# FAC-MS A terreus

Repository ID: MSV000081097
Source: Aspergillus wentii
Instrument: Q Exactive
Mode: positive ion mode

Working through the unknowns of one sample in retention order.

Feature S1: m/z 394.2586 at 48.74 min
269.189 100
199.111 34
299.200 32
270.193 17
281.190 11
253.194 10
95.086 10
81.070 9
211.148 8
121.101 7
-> Low-mass fragments fit 95.086 C7H11+.

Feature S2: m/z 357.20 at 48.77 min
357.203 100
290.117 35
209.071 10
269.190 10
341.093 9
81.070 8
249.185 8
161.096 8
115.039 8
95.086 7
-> Low-mass fragments fit 115.039 C5H7O3+.

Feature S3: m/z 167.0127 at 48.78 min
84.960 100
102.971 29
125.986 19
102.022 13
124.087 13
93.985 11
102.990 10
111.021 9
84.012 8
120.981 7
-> Not annotated.
